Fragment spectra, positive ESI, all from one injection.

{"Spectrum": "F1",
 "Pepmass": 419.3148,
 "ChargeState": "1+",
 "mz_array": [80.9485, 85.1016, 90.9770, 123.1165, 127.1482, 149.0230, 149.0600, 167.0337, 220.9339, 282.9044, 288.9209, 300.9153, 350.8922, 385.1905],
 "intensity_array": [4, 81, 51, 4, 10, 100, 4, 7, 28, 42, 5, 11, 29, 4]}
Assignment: Tentatively Diisononyl phthalate, CC(C)CCCCCCOC(=O)c1ccccc1C(=O)OCCCCCCC(C)C or a related isomer (C26H42O4, [M+H]+). Class: Benzene and substituted derivatives. Retention 15.3 min. CE 25.
Candidates for C26H42O4 [M+H]+, with the chance of each: Diisononyl phthalate, CC(C)CCCCCCOC(=O)c1ccccc1C(=O)OCCCCCCC(C)C 60% | Bis(3,5,5-trimethylhexyl) phthalate, CC(CCOC(=O)c1ccccc1C(=O)OCCC(C)CC(C)(C)C)CC(C)(C)C 4% | none of these 36%
Annotated peaks: 85.1016: C6H13+ | 127.1482: C9H19+ | 149.0230: C8H5O3+ | 167.0337: C8H7O4+

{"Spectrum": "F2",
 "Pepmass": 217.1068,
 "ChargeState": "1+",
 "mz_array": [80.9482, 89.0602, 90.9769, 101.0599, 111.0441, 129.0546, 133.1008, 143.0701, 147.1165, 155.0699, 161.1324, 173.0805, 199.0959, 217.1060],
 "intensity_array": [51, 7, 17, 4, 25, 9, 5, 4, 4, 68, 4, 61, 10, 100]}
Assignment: Ion C10H17O5+, likely [M+H]+ of C10H16O5; structure open. Retention 15.3 min. CE 25.
Candidates, with the chance of each: Lactone G (AA-DEG), O=C1CCCCC(=O)OCCOCCO1 as [M+H]+ 29% | bis(2-hydroxyethyl) hexanedioate, O=C(CCCCC(=O)OCCO)OCCO as [M+H-H2O]+ 5% | none of these 66%
Annotated peaks: 89.0602: C4H9O2+ | 101.0599: C5H9O2+ | 111.0441: C6H7O2+ | 129.0546: C6H9O3+ | 143.0701: C7H11O3+ | 155.0699: C8H11O3+ | 173.0805: C8H13O4+ | 199.0959: C10H15O4+ | 217.1060: C10H17O5+ precursor

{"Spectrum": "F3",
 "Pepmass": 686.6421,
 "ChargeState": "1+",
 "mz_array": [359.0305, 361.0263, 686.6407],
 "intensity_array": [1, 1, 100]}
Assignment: Ion formula C43H85NNaO3+; adduct and structure open. Another ion of the same compound would help confirm this. Retention 15.3 min. CE 25.

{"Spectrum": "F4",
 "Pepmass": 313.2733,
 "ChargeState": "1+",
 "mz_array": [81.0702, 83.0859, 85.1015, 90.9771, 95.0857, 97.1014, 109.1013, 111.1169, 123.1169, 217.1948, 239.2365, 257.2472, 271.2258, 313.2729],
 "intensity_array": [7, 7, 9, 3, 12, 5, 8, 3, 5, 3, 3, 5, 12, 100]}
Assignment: Ion formula C19H37O3+; adduct and structure open. Possibly formed in the source. Retention 15.3 min. CE 25.
Annotated peaks: 81.0702: C6H9+ | 83.0859: C6H11+ | 85.1015: C6H13+ | 95.0857: C7H11+ | 97.1014: C7H13+ | 109.1013: C8H13+ | 111.1169: C8H15+ | 123.1169: C9H15+ | 217.1948: C16H25+ | 239.2365: C16H31O+ | 257.2472: C16H33O2+ | 313.2729: C19H37O3+ precursor

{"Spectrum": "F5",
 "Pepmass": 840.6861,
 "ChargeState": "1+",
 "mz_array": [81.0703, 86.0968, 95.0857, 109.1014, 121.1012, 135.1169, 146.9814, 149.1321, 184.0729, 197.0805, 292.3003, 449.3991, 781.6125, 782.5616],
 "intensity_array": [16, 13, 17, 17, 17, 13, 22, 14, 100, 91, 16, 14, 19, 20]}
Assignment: By mass alone: 149.1321 C11H17+, 135.1169 C10H15+, 121.1012 C9H13+, 109.1014 C8H13+, 95.0857 C7H11+, 86.0968 C5H12N+, 81.0703 C6H9+. Retention 15.4 min. CE 25.

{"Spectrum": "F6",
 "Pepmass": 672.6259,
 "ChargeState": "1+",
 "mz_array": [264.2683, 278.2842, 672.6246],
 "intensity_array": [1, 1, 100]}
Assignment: Tentatively the lipid Cer 42:1;O2 (C42H83NO3, [M+Na]+). Another ion of the same compound would help confirm this. Retention 15.4 min. CE 25.
Annotated peaks: 264.2683: C18H34N+ | 278.2842: C19H36N+ | 672.6246: C42H83NNaO3+ precursor

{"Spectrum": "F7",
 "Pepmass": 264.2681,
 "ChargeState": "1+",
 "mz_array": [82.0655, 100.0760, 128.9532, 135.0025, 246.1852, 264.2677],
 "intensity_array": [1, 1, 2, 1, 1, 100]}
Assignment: Ion formula C18H34N+; adduct and structure open. Another ion of the same compound would help confirm this. Retention 15.4 min. CE 25.

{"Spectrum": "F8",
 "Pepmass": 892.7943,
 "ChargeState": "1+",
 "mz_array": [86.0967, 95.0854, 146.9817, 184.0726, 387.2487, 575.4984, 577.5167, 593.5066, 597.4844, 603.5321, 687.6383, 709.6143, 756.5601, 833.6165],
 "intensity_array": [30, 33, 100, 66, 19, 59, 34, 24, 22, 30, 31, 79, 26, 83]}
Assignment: By mass alone: 95.0854 C7H11+, 86.0967 C5H12N+. Retention 15.4 min. CE 25.

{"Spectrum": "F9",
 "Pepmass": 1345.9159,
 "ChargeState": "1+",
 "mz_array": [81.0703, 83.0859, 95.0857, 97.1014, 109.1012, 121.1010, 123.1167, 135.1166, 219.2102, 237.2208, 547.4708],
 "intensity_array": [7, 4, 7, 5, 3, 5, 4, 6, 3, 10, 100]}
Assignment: Ion formula probably C73H135O17P2+. Some main peaks are unassigned, so the spectrum may be mixed. Retention 15.4 min. CE 25.

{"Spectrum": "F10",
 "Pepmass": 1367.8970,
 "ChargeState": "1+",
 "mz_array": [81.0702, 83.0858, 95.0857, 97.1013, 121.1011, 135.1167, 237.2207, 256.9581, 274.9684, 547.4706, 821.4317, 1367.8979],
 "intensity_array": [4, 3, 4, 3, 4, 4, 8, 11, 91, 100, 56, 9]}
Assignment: Ion formula probably C73H134NaO17P2+. Some main peaks are unassigned, so the spectrum may be mixed. Retention 15.4 min. CE 25.

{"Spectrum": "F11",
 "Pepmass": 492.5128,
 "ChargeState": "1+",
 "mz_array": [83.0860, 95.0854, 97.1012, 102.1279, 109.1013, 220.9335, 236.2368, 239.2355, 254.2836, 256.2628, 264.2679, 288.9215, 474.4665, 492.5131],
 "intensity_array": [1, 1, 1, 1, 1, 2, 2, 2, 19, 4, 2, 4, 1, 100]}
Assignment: Ion formula probably C33H66NO+. Retention 15.4 min. CE 25.
Candidates for C33H65NO [M+H]+, with the chance of each: CCCCCCCCC=CCCCCCCCNC(=O)CCCCCCCCCCCCCCC (in silico) 16% | none of these 84%
Annotated peaks: 83.0860: C6H11+ | 95.0854: C7H11+ | 97.1012: C7H13+ | 102.1279: C6H16N+ | 109.1013: C8H13+ | 236.2368: C16H30N+ | 254.2836: C17H36N+ | 256.2628: C16H34NO+ | 264.2679: C18H34N+ | 492.5131: C33H66NO+ precursor

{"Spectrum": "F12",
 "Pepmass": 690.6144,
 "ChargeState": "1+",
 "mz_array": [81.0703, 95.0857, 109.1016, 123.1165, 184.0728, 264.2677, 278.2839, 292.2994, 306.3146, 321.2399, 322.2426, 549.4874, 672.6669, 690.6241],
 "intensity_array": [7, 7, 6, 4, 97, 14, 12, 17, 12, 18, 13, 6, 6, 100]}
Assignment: By mass alone: 109.1016 C8H13+, 95.0857 C7H11+, 81.0703 C6H9+. Tentative formulas, best first: C40H85NO5P+ (64% of fragment height). Retention 15.4 min. CE 25.

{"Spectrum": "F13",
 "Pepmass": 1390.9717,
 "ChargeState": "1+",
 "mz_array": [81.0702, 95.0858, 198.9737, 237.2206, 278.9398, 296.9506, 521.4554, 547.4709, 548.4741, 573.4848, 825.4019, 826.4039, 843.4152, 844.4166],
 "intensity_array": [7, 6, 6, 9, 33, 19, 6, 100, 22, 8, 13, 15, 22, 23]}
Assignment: Ion formula probably C75H142NO17P2+. The call may need more than this one scan. Some main peaks are unassigned, so the spectrum may be mixed. Retention 15.4 min. CE 25.

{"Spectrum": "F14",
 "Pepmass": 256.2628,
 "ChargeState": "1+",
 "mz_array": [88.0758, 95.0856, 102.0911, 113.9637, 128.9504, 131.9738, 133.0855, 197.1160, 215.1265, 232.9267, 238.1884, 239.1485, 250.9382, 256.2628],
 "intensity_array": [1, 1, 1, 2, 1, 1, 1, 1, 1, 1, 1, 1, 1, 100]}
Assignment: Ion C16H34NO+, likely [M+H]+ of C16H33NO; structure open. Retention 15.5 min. CE 25.

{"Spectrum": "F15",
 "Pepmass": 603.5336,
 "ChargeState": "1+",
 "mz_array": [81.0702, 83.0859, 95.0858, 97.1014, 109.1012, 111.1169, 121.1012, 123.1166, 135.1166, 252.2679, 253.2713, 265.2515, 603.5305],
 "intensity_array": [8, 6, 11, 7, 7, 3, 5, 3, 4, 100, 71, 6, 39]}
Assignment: Ion formula probably C39H71O4+. The call may need more than this one scan. Some main peaks are unassigned, so the spectrum may be mixed. The spectrum may be mixed. Retention 15.5 min. CE 25.

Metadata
Sample origin: Homo sapiens
Acquired on: ABI Sciex 6600 TripleTOF
Genotype: circLARP2 knockout
Strain: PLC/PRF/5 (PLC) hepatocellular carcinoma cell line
Material: Cultured cells
Run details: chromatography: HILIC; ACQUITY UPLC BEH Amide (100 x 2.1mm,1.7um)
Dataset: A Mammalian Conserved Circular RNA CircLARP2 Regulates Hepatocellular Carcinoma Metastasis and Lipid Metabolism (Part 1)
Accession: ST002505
